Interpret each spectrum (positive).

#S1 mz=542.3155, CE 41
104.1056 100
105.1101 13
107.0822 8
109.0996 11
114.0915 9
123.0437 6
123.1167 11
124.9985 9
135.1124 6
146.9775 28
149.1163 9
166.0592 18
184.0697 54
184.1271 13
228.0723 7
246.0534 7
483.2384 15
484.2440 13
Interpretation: Probably LPC 18:2, C26H50NO7P, as [M+Na]+. Another ion of the same compound would help confirm this. (p = 0.72). Eluted at 17.0 min.
Annotated peaks: 104.1056 = C5H14NO+ | 109.0996 = C8H13+ | 123.0437 = C7H7O2+ | 123.1167 = C9H15+ | 149.1163 = C7H17O3+

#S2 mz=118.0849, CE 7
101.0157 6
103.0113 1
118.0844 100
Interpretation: Ion formula C5H12NO2+; adduct and structure open. A better scan would help confirm this. Eluted at 17.4 min.

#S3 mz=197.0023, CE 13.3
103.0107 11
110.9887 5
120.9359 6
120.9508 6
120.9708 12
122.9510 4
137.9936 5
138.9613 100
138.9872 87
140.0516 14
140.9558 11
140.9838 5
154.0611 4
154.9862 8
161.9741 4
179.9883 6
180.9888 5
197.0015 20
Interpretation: Reads as inorganic or metal-containing ion. A better scan would help confirm this. (p = 0.78). Eluted at 17.4 min.

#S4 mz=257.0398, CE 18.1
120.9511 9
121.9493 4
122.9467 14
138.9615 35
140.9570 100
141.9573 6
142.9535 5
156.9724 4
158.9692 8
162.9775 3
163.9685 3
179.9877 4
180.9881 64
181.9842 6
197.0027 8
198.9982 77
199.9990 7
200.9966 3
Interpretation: Ranked ion formulas (unconfirmed): C7H14O8P+ (score 0.44, explains 52%); C10H13N2O2S2+ (score 0.29, explains 58%). Eluted at 17.5 min.

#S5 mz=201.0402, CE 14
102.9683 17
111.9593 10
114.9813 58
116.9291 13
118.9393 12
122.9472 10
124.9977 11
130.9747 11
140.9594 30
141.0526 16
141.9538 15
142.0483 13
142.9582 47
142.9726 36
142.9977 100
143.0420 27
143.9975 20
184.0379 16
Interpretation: No confident match or formula. Eluted at 17.6 min.

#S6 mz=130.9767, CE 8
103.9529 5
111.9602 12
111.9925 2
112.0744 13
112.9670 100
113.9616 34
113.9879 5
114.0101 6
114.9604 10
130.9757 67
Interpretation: Reads as inorganic or metal-containing ion. (p = 0.80). Eluted at 17.9 min.

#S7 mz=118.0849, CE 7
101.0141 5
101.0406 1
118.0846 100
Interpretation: Best ion formula, uncertain: C5H12NO2+. A better scan would help confirm this. Eluted at 17.9 min.

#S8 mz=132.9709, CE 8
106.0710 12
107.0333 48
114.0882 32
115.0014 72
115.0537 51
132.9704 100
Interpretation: Not annotated. Eluted at 18.1 min.

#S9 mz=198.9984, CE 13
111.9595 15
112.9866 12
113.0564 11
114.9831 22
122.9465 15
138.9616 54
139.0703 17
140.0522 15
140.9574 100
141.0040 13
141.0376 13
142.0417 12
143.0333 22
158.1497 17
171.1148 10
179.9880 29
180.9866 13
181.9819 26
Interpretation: Best ion formula, uncertain: C4H8O7P+. Some main peaks are unassigned, so the spectrum may be mixed. Eluted at 18.3 min.

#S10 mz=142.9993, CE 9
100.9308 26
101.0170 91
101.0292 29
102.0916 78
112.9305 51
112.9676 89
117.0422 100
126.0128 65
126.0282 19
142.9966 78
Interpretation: Reads as inorganic or metal-containing ion. A better scan would help confirm this. (p = 0.68). Eluted at 18.5 min.

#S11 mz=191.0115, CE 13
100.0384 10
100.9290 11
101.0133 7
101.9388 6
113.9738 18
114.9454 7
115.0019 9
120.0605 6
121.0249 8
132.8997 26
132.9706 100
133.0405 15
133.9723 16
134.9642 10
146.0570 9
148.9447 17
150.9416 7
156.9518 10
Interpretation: Low-mass fragments fit 115.0019 C4H3O4+, 100.0384 C4H6NO2+. Eluted at 18.7 min.

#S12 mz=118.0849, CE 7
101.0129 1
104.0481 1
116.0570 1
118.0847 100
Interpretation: Best ion formula, uncertain: C5H12NO2+. Eluted at 18.8 min.

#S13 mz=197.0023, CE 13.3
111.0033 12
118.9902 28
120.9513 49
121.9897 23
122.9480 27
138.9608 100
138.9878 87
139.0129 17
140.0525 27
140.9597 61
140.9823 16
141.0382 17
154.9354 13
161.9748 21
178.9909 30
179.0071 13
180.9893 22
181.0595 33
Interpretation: Losses from the precursor: H2O to 178.9909, C3H2O3 to 111.0033. Eluted at 19.3 min.

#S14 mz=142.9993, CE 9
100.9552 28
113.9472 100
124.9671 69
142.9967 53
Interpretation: Reads as inorganic or metal-containing ion. A better scan would help confirm this. (p = 0.70). Eluted at 22.2 min.

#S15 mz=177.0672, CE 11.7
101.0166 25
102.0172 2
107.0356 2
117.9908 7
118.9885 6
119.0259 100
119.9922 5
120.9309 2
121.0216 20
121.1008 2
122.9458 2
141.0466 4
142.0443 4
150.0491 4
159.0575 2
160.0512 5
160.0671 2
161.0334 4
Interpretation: Ranked ion formulas (unconfirmed): C6H13N2O2S+ (score 0.28, explains 37%). Eluted at 22.3 min.

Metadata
Sample origin: Homo sapiens
Mass spectrometer: Agilent 6550 QTOF
Run details: material: follicular fluid; method: RPLC positive mode; fertility status: Control; sample source: Follicular fluid
Data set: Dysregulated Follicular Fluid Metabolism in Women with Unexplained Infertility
